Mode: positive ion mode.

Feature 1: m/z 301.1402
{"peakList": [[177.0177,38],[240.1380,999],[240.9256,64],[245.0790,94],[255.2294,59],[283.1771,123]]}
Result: Ion formula probably C16H22NaO4+. This scan alone may not settle the call. Eluted at 10.1 min.

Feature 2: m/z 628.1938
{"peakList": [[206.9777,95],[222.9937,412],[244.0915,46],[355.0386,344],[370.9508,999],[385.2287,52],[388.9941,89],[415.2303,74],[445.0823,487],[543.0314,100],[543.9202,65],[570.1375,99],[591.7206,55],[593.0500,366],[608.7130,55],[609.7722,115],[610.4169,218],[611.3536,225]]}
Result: Reads as siloxane background ion. This scan alone may not settle the call. Eluted at 10.1 min.

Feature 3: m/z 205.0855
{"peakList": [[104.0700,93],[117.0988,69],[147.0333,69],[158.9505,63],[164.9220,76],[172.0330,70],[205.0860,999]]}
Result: Ion formula probably C12H13O3+. This scan alone may not settle the call. Eluted at 10.1 min.

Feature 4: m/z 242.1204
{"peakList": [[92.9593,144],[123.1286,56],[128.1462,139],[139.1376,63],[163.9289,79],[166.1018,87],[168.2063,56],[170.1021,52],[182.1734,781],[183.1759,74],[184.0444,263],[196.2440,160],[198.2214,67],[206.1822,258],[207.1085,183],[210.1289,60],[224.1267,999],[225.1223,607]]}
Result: Ion formula probably C12H20NO2S+. This scan alone may not settle the call. Some main peaks are unassigned, so the spectrum may be mixed. Eluted at 10.2 min.

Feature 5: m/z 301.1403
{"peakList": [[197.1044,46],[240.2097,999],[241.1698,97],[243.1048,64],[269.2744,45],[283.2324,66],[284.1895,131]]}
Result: Ion formula C16H22NaO4+; adduct and structure open. This ion alone may not settle the call. Eluted at 10.2 min.

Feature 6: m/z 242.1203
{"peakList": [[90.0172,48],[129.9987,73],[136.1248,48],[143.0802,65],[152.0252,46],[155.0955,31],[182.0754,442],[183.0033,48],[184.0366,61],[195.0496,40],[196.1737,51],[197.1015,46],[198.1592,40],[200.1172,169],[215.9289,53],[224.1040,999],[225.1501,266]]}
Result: Ion formula probably C12H20NO2S+. This scan alone may not settle the call. Some main peaks are unassigned, so the spectrum may be mixed. Eluted at 10.3 min.

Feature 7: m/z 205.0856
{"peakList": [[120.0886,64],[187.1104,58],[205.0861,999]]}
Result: Ion formula probably C12H13O3+. This scan alone may not settle the call. Eluted at 10.4 min.

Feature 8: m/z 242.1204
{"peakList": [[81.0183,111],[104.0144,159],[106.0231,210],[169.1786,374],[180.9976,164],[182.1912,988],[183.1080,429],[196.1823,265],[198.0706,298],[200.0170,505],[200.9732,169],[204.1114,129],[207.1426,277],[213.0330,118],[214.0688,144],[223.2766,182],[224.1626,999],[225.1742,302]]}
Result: Ion formula probably C12H20NO2S+. This scan alone may not settle the call. Some main peaks are unassigned, so the spectrum may be mixed. Eluted at 10.4 min.

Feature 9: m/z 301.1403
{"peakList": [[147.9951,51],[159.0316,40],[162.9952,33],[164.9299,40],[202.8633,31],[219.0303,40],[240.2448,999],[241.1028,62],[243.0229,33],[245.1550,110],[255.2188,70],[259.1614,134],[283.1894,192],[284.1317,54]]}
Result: Ion formula C16H22NaO4+; adduct and structure open. This ion alone may not settle the call. Eluted at 10.5 min.

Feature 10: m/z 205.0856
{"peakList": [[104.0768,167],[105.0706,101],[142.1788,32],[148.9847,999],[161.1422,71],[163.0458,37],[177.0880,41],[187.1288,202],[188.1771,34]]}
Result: Ion formula probably C12H13O3+. This scan alone may not settle the call. Some main peaks are unassigned, so the spectrum may be mixed. Eluted at 10.5 min.

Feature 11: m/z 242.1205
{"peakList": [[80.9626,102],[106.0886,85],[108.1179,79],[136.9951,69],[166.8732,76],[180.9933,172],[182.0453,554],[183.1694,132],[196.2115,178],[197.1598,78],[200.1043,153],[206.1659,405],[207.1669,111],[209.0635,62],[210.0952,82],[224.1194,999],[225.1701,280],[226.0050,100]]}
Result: Ion formula probably C12H20NO2S+. This scan alone may not settle the call. Some main peaks are unassigned, so the spectrum may be mixed. Eluted at 10.6 min.

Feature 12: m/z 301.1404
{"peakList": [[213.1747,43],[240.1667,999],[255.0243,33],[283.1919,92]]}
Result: Ion formula probably C16H22NaO4+. This scan alone may not settle the call. Eluted at 10.7 min.

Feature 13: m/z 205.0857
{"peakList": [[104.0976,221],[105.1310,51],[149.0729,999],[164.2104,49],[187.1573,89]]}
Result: Ion formula probably C12H13O3+. This scan alone may not settle the call. Some main peaks are unassigned, so the spectrum may be mixed. Eluted at 10.7 min.

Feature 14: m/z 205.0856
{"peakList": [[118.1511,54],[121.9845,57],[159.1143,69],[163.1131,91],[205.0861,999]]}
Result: Ion formula probably C12H13O3+. This scan alone may not settle the call. Eluted at 10.8 min.

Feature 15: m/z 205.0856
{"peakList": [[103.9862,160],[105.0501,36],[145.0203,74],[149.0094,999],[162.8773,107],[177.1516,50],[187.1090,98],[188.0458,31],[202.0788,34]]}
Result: Ion formula probably C12H13O3+. This scan alone may not settle the call. Some main peaks are unassigned, so the spectrum may be mixed. Eluted at 10.8 min.

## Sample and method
Acquired on: LTQ Velos ETD
Sample: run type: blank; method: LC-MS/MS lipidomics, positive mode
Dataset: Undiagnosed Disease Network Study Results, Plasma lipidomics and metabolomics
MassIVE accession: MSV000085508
